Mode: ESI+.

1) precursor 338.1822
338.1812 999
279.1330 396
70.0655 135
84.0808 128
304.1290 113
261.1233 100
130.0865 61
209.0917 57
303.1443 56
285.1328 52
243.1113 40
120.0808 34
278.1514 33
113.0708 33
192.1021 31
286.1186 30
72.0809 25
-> Neutral losses: H2O + NH3 to 303.1443. Low-mass fragments fit 130.0865 C6H12NO2+, 120.0808 C8H10N+, 113.0708 C5H9N2O+, 84.0808 C5H10N+, 72.0809 C4H10N+, 70.0655 C4H8N+. Often a marker: 84.0808 (lysine or pipecolate immonium), 70.0655 (proline immonium); isomers are possible. Candidate ion formulas, none certain: C15H24N5O4+ 0.32. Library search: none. Elutes at 2.2 min.

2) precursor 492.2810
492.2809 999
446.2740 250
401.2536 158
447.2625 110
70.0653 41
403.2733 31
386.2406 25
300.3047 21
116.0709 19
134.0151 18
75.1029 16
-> C24H38N5O6+; most likely C24H37N5O6 as [M+H]+. No structure assigned. (p = 0.74). Elutes at 2.3 min.
Ranked candidates for C24H37N5O6 [M+H]+: O=COCN1CCCN2CCN(CC(=O)O)CCCN(CC1)CC(Cc1ccc([N+](=O)[O-])cc1)C2: 0.35 | something else: 0.65
Peak assignments: 70.0653 C4H8N+ | 116.0709 C5H10NO2+ | 401.2536 C22H33N4O3+ | 446.2740 C23H36N5O4+ | 492.2809 C24H38N5O6+ precursor

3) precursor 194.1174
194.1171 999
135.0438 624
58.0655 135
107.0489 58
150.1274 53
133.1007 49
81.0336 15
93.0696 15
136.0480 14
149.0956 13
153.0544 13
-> [M]+ of C11H16NO2; a weak lead is (4-carboxyphenyl)methyl-trimethylazanium, C[N+](C)(C)Cc1ccc(C(=O)O)cc1 or something close to it. (p = 0.52). Elutes at 2.2 min.
Ranked candidates for C11H16NO2 [M]+: (4-carboxyphenyl)methyl-trimethylazanium, C[N+](C)(C)Cc1ccc(C(=O)O)cc1: 0.49 | (3-carboxyphenyl)methyl-trimethylazanium, C[N+](C)(C)Cc1cccc(C(=O)O)c1: 0.06 | something else: 0.45
Peak assignments: 58.0655 C3H8N+ | 107.0489 C7H7O+ | 133.1007 C10H13+ | 135.0438 C8H7O2+ | 150.1274 C10H16N+ | 194.1171 C11H16NO2+ precursor

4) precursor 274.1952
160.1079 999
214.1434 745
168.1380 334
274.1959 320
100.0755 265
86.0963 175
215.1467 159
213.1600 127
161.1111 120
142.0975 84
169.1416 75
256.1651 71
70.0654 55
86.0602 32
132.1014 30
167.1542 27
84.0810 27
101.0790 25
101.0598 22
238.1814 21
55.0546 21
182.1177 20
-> Ion formula probably C12H25N4O3+. What was isolated is the M+1 isotope of that ion. (p = 0.53). Elutes at 2.2 min.

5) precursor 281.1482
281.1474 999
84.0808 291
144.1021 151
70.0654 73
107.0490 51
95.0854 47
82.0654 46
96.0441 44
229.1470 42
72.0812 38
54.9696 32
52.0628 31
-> Low-mass fragments fit 144.1021 C7H14NO2+, 107.0490 C7H7O+, 96.0441 C5H6NO+, 95.0854 C7H11+, 84.0808 C5H10N+, 82.0654 C5H8N+, 72.0812 C4H10N+, 70.0654 C4H8N+. Often a marker: 84.0808 (lysine or pipecolate immonium), 70.0654 (proline immonium); isomers are possible. Candidate ion formulas, none certain: C14H21N2O4+ 0.37. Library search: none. Elutes at 2.2 min.

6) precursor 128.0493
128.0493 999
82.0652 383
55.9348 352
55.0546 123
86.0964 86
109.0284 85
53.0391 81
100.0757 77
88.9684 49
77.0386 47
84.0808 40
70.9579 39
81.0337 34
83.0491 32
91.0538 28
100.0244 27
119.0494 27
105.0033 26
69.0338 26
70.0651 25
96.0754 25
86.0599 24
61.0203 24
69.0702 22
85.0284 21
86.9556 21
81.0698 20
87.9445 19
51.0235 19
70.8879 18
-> The ion is C9H6N+. This ion alone may not settle the call. Elutes at 2.3 min.

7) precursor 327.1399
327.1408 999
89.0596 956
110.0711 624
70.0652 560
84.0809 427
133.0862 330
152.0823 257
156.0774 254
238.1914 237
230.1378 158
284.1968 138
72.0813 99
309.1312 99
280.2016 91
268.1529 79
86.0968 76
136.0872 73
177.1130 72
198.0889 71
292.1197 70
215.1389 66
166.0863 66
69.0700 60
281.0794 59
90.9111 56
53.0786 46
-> Low-mass fragments fit 133.0862 C6H13O3+, 110.0711 C5H8N3+, 89.0596 C4H9O2+, 86.0968 C5H12N+, 84.0809 C5H10N+, 72.0813 C4H10N+, 70.0652 C4H8N+, 69.0700 C5H9+. Often a marker: 133.0862 (polyethylene glycol unit), 110.0711 (histidine immonium), 89.0596 (polyethylene glycol unit); isomers are possible. Candidate ion formulas, none certain: C12H19N6O5+ 0.31. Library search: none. Elutes at 2.2 min.

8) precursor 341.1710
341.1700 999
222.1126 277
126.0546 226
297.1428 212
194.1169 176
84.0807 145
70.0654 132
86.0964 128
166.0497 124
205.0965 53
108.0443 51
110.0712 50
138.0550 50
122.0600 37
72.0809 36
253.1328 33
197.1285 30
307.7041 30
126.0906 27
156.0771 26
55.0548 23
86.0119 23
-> Ion formula probably C16H25N2O6+. (p = 0.77). Elutes at 2.2 min.
Peak assignments: 55.0548 C4H7+ | 70.0654 C4H8N+ | 72.0809 C4H10N+ | 84.0807 C5H10N+ | 86.0964 C5H12N+ | 108.0443 C6H6NO+ | 122.0600 C7H8NO+ | 126.0546 C6H8NO2+ | 126.0906 C7H12NO+ | 138.0550 C7H8NO2+ | 166.0497 C8H8NO3+ | 194.1169 C11H16NO2+ | 197.1285 C10H17N2O2+ | 205.0965 C11H13N2O2+ | 222.1126 C12H16NO3+ | 341.1700 C16H25N2O6+ precursor

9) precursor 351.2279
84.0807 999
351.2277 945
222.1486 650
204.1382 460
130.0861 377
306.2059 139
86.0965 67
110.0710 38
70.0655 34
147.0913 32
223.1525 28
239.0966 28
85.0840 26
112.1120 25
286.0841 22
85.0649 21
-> Neutral losses: CH3NO to 306.2059. Low-mass fragments fit 130.0861 C6H12NO2+, 86.0965 C5H12N+, 84.0807 C5H10N+. Often a marker: 84.0807 (lysine or pipecolate immonium); isomers are possible. Candidate ion formulas, none certain: C19H31N2O4+ 0.29. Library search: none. Elutes at 2.3 min.

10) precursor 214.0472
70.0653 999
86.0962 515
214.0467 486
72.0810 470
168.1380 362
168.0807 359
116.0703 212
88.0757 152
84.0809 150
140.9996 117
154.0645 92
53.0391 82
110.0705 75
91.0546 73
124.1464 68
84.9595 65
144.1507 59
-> Ion formula probably C10H9NNaO3+. This ion alone may not settle the call. Much of the strong signal is not assigned to this ion. Elutes at 2.3 min.

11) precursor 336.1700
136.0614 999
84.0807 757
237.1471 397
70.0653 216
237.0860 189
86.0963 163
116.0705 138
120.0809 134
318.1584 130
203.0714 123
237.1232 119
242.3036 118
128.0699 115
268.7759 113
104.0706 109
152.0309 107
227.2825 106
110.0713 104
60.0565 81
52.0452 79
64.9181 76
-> Low-mass fragments fit 136.0614 C5H6N5+, 120.0809 C8H10N+, 116.0705 C5H10NO2+, 110.0713 C5H8N3+, 104.0706 C4H10NO2+, 86.0963 C5H12N+, 84.0807 C5H10N+, 70.0653 C4H8N+. Often a marker: 136.0614 (protonated adenine), 86.0963 (leucine or isoleucine immonium), 84.0807 (lysine or pipecolate immonium); isomers are possible. Formula: undetermined. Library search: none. Elutes at 2.2 min.

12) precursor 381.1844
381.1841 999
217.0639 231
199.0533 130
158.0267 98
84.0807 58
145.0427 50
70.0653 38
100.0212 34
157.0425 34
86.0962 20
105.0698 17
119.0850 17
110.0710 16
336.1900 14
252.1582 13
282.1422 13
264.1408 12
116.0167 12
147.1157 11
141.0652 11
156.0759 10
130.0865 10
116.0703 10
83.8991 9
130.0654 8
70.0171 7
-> Low-mass fragments fit 119.0850 C9H11+, 110.0710 C5H8N3+, 105.0698 C8H9+, 86.0962 C5H12N+, 84.0807 C5H10N+, 70.0653 C4H8N+. Often a marker: 84.0807 (lysine or pipecolate immonium), 70.0653 (proline immonium); isomers are possible. Candidate ion formulas, none certain: C19H29N2O4S+ 0.15. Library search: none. Elutes at 2.3 min.

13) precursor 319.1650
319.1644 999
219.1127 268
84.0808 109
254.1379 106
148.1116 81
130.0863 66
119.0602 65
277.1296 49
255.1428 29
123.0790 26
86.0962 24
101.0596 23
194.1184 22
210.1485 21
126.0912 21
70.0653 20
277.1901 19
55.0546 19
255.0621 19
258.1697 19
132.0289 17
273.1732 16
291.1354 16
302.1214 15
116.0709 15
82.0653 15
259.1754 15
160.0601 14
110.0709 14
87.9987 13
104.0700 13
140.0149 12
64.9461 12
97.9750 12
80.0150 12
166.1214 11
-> Ion formula probably C17H23N2O4+. This scan alone may not settle the call. (p = 0.70). Elutes at 2.3 min.
Peak assignments: 55.0546 C4H7+ | 70.0653 C4H8N+ | 82.0653 C5H8N+ | 84.0808 C5H10N+ | 86.0962 C5H12N+ | 101.0596 C5H9O2+ | 104.0700 C4H10NO2+ | 116.0709 C5H10NO2+ | 119.0602 C7H7N2+ | 126.0912 C7H12NO+ | 130.0863 C6H12NO2+ | 132.0289 C4H6NO4+ | 148.1116 C10H14N+ | 160.0601 C6H10NO4+ | 210.1485 C12H20NO2+ | 219.1127 C12H15N2O2+ | 254.1379 C13H20NO4+ | 277.1296 C15H19NO4+• | 319.1644 C17H23N2O4+ precursor

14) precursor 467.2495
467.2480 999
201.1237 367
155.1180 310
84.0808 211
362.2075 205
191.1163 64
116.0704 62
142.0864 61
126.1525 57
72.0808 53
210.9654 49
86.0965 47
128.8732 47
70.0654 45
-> C22H35N4O7+; most likely C22H34N4O7 as [M+H]+. No structure assigned. This scan alone may not settle the call. (p = 0.71). Elutes at 2.2 min.
Peak assignments: 70.0654 C4H8N+ | 72.0808 C4H10N+ | 84.0808 C5H10N+ | 86.0965 C5H12N+ | 116.0704 C5H10NO2+ | 142.0864 C7H12NO2+ | 155.1180 C8H15N2O+ | 201.1237 C9H17N2O3+ | 362.2075 C19H28N3O4+ | 467.2480 C22H35N4O7+ precursor

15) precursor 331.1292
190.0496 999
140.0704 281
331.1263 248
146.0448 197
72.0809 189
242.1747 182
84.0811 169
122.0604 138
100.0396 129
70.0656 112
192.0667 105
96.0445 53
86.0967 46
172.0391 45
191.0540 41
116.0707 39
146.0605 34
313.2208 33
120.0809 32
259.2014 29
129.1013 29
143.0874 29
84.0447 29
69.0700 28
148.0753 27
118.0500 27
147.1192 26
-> Low-mass fragments fit 146.0448 C5H8NO4+, 140.0704 C7H10NO2+, 122.0604 C7H8NO+, 100.0396 C4H6NO2+, 96.0445 C5H6NO+, 84.0811 C5H10N+, 72.0809 C4H10N+, 70.0656 C4H8N+. Often a marker: 84.0811 (lysine or pipecolate immonium); isomers are possible. Candidate ion formulas, none certain: C17H19N2O5+ 0.08. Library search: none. Elutes at 2.3 min.

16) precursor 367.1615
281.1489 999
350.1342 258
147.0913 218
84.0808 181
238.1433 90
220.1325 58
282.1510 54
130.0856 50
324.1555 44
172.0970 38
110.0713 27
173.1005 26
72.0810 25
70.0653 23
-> Ion formula probably C16H23N4O6+. This scan alone may not settle the call. (p = 0.74). Elutes at 2.3 min.
Peak assignments: 84.0808 C5H10N+ | 130.0856 C6H12NO2+ | 147.0913 C9H11N2+ | 220.1325 C13H18NO2+ | 238.1433 C13H20NO3+ | 281.1489 C14H21N2O4+ | 324.1555 C15H22N3O5+ | 350.1342 C16H20N3O6+

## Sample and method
Source: Mus musculus
Mass spectrometer: Q Exactive
Time: pre sleep deprivation
Material: stool
Extract: methanol-water (1:1)
Method: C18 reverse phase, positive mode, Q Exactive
Latitude and longitude as deposited: 42.06 N, 87.67 W
Strain: C57BL/6N
Sleep: sleep deprivation
Treatment: MV
Data set: ONR Primary - Stool
Repository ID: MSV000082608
